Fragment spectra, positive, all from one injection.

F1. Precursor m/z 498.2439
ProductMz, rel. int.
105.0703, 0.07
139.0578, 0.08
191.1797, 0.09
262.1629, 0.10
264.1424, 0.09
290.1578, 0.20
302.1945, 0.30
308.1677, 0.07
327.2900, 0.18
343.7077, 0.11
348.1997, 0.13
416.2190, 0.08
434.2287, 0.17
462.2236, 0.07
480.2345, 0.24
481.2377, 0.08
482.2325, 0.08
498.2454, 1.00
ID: Candidate ion formulas, none certain: C23H36N3O9+ (80% of fragment height). Precursor loses H2O to 480.2345, 2 H2O to 462.2236, CH2O2 + H2O to 434.2287. Fragments with one fitting formula: 105.0703 C8H9+. Retention time: 10.8 min.

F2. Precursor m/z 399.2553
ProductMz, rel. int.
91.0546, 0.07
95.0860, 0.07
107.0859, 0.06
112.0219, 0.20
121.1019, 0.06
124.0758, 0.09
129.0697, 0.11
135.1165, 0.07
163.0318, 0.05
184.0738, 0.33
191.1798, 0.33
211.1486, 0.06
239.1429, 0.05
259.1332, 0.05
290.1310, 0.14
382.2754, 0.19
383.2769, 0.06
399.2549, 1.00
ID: Fragments with one fitting formula: 129.0697 C10H9+, 95.0860 C7H11+, 91.0546 C7H7+. Retention time: 10.8 min.

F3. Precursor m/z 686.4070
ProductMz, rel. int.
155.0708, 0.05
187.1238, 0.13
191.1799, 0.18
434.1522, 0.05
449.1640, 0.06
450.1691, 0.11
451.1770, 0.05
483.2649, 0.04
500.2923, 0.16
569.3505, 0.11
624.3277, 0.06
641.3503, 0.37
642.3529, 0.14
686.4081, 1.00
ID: Precursor loses C2H7N to 641.3503. Fragments with one fitting formula: 155.0708 C8H11O3+. Retention time: 10.6 min.

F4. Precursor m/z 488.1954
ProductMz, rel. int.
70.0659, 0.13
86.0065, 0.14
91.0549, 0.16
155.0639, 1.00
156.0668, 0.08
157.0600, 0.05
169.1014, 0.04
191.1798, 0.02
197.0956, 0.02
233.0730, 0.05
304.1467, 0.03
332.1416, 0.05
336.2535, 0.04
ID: Fragments with one fitting formula: 91.0549 C7H7+, 70.0659 C4H8N+. Retention time: 10.3 min.

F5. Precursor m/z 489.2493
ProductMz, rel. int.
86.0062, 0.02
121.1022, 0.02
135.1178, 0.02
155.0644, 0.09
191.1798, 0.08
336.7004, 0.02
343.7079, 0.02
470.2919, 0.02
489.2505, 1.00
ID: The ion is C25H39ClN2NaO4+. This ion alone may not settle the call. Retention time: 10.7 min.

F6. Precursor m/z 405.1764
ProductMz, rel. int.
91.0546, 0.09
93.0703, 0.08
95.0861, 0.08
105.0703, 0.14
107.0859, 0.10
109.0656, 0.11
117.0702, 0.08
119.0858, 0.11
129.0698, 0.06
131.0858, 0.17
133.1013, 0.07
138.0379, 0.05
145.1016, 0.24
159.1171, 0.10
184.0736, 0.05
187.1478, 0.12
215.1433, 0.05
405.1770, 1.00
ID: Candidate ion formulas, none certain: C18H29O10+ (96% of fragment height); C19H25N4O6+ (100% of fragment height). If right, neutral C18H28O10, [M+H]+. Fragments with one fitting formula: 145.1016 C11H13+, 131.0858 C10H11+, 105.0703 C8H9+. Retention time: 10.5 min.

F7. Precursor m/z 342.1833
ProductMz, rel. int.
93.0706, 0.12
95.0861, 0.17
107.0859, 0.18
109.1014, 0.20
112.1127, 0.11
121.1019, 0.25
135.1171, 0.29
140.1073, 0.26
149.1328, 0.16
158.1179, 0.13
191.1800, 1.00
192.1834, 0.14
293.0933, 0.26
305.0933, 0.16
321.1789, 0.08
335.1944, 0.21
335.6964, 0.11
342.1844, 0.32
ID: Candidate ion formulas, none certain: C16H28N3O3S+ (66% of fragment height). Fragments with one fitting formula: 135.1171 C10H15+, 121.1019 C9H13+, 109.1014 C8H13+. Retention time: 10.5 min.

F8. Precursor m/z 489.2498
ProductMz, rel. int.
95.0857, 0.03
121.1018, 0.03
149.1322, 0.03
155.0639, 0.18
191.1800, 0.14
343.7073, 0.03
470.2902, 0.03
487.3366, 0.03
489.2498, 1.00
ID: The ion is C25H39ClN2NaO4+. This ion alone may not settle the call. Retention time: 10.6 min.

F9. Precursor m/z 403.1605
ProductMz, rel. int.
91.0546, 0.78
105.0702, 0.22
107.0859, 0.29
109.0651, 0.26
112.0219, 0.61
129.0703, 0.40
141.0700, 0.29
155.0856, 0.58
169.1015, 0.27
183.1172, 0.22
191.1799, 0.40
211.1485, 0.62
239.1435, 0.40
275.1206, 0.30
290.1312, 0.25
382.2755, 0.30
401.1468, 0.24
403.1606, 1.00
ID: [M+H]+ of C22H27ClN2OS; best candidate, uncertain: Isoconulothiazole B, CC(=CC(C)CCC(=CCl)Cc1ccccc1)C(=O)NC(C)c1nccs1. (p = 0.57). Retention time: 10.7 min.
Structure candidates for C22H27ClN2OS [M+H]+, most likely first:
Isoconulothiazole B, CC(=CC(C)CCC(=CCl)Cc1ccccc1)C(=O)NC(C)c1nccs1: 57%
other: 43%

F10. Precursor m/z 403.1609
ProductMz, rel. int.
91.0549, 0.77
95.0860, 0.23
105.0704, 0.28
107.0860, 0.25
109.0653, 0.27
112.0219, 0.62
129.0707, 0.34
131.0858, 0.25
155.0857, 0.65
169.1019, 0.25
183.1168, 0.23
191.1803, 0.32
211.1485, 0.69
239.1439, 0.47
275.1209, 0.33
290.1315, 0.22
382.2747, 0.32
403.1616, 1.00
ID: [M+H]+ of C22H27ClN2OS; best candidate, uncertain: Isoconulothiazole B, CC(=CC(C)CCC(=CCl)Cc1ccccc1)C(=O)NC(C)c1nccs1. (p = 0.57). Retention time: 10.7 min.
Structure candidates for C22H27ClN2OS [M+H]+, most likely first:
Isoconulothiazole B, CC(=CC(C)CCC(=CCl)Cc1ccccc1)C(=O)NC(C)c1nccs1: 57%
other: 43%

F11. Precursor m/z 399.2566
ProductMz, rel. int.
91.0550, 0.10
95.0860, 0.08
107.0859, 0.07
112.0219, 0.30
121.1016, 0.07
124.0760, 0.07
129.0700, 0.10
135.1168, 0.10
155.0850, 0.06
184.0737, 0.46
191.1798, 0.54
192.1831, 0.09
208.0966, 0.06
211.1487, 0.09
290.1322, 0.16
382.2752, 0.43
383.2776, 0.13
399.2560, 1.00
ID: Fragments with one fitting formula: 135.1168 C10H15+, 129.0700 C10H9+, 91.0550 C7H7+. Retention time: 10.7 min.

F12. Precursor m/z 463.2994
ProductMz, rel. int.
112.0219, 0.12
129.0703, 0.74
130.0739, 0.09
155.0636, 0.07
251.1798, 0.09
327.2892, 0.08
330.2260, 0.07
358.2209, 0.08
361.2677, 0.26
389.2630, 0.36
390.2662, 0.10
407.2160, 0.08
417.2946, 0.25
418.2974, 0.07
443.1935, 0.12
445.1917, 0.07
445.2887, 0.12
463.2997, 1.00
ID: Likely formula C26H42N2O3S ([M+H]+, ion C26H43N2O3S+). (p = 0.79). Retention time: 10.5 min.

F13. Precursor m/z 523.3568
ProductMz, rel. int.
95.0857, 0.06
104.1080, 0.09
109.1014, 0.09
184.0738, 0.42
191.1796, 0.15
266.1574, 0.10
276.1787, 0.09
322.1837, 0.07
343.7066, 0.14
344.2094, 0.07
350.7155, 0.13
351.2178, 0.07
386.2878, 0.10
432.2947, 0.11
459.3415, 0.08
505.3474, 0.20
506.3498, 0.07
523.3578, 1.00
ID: Precursor loses H2O to 505.3474, CH2O2 + H2O to 459.3415, C3H9NO2 to 432.2947. Fragments with one fitting formula: 109.1014 C8H13+, 104.1080 C5H14NO+, 95.0857 C7H11+. Retention time: 10.7 min.

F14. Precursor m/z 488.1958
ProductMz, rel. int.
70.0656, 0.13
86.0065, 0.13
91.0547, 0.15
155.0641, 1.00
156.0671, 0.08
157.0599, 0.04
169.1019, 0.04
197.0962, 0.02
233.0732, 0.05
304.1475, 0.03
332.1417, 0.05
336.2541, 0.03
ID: Fragments with one fitting formula: 91.0547 C7H7+, 70.0656 C4H8N+. Retention time: 10.3 min.

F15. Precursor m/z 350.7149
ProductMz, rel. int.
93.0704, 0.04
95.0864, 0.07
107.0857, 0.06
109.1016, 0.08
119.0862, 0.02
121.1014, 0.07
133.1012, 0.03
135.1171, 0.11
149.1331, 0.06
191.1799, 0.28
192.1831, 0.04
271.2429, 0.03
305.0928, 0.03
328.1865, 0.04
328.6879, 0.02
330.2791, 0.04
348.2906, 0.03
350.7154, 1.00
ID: Fragments with one fitting formula: 135.1171 C10H15+, 121.1014 C9H13+, 109.1016 C8H13+. Retention time: 10.8 min.

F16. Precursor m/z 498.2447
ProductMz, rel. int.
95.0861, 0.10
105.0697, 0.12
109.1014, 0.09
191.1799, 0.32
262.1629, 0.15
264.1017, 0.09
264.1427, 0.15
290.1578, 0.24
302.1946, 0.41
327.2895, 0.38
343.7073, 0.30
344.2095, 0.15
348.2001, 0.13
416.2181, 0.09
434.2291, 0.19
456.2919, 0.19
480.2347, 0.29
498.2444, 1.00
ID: Candidate ion formulas, none certain: C26H37NNaO7+ (84% of fragment height). If right, neutral C26H37NO7, [M+Na]+. Precursor loses H2O to 480.2347, CH2O2 + H2O to 434.2291. Fragments with one fitting formula: 109.1014 C8H13+, 105.0697 C8H9+, 95.0861 C7H11+. Retention time: 10.7 min.

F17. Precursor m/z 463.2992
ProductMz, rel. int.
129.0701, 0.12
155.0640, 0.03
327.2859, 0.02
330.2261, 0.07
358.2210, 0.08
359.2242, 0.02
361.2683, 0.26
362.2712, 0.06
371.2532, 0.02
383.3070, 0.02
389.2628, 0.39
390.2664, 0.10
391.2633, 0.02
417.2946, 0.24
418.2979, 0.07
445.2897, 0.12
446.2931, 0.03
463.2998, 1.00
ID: Likely formula C26H42N2O3S ([M+H]+, ion C26H43N2O3S+). (p = 0.80). Retention time: 10.6 min.

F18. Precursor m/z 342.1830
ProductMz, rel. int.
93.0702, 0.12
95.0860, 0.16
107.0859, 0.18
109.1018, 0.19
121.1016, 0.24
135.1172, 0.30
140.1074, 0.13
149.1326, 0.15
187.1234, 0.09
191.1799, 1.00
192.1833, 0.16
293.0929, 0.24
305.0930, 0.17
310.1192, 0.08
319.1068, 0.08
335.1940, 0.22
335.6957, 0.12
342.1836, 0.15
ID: Fragments with one fitting formula: 135.1172 C10H15+, 121.1016 C9H13+, 109.1018 C8H13+. Retention time: 10.6 min.

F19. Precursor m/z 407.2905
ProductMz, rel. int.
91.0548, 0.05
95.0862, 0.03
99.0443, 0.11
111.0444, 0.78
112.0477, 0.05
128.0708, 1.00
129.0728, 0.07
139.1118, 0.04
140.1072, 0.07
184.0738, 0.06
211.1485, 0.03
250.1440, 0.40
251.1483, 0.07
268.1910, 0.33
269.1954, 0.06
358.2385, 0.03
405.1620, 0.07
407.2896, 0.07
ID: [M+H]+ of C23H38N2O4, probably Ypaoamide B, COC(=CC(=O)N1C(=O)C=CC1CC(C)C)CCNC(=O)CCCCC(C)(C)C. Likely class: Carboxylic acids and derivatives. (p = 0.74). Retention time: 10.8 min.
Structure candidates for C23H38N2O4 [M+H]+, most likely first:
Ypaoamide B, COC(=CC(=O)N1C(=O)C=CC1CC(C)C)CCNC(=O)CCCCC(C)(C)C: 74%
other: 26%

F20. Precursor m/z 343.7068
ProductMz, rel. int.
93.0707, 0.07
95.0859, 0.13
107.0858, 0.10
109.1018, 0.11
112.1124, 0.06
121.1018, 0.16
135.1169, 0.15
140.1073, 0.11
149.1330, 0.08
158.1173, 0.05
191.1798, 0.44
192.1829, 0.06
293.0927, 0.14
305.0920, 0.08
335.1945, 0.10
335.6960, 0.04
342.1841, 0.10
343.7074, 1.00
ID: Fragments with one fitting formula: 135.1169 C10H15+, 121.1018 C9H13+, 95.0859 C7H11+. Retention time: 10.5 min.

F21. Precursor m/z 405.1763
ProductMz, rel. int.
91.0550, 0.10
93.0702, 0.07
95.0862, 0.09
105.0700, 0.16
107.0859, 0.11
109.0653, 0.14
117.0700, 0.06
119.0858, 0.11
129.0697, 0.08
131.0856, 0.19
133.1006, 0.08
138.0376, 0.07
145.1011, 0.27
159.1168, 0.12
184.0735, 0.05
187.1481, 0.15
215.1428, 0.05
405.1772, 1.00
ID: Candidate ion formulas, none certain: C18H29O10+ (92% of fragment height); C19H25N4O6+ (96% of fragment height). If right, neutral C18H28O10, [M+H]+. Fragments with one fitting formula: 145.1011 C11H13+, 131.0856 C10H11+, 105.0700 C8H9+. Retention time: 10.4 min.

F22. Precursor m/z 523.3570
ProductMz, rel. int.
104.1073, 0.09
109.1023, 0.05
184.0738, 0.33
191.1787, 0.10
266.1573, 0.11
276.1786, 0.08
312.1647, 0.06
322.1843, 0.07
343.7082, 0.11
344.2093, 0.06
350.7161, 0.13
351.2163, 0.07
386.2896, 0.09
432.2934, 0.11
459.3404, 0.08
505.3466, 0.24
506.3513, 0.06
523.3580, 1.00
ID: Best ion formula, uncertain: C26H53NO7P+. The selected precursor is its M+1 isotope peak. Retention time: 10.7 min.

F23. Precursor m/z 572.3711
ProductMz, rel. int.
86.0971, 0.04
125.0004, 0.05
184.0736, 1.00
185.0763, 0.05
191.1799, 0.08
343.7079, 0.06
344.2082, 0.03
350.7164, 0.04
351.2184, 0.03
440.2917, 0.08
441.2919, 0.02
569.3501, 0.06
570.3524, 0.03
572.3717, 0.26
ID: Likely the lipid LPC 22:4 (C30H54NO7P, [M+H]+). (p = 0.77). Retention time: 10.6 min.

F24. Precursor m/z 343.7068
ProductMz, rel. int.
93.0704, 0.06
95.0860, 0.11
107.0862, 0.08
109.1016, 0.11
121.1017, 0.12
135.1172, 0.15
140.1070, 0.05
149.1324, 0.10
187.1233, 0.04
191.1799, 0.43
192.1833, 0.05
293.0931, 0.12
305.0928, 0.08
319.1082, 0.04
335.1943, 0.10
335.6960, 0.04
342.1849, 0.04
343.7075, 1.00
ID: Fragments with one fitting formula: 135.1172 C10H15+, 121.1017 C9H13+, 109.1016 C8H13+. Retention time: 10.4 min.

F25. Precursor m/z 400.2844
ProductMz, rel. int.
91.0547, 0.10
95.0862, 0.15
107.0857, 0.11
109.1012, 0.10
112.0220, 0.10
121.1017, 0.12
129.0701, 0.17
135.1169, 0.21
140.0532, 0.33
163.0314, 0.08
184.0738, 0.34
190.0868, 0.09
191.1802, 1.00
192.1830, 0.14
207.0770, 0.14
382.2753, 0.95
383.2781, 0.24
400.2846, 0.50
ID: Precursor loses H2O to 382.2753. Fragments with one fitting formula: 135.1169 C10H15+, 129.0701 C10H9+, 95.0862 C7H11+. Retention time: 10.6 min.

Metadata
Organism or sample type: Smenospongia (sponge)
Setting: Florida Keys
Extract: dichloromethane-methanol (1:1)
Method: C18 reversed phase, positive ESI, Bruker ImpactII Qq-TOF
Material: frozen sponge tissue
Title: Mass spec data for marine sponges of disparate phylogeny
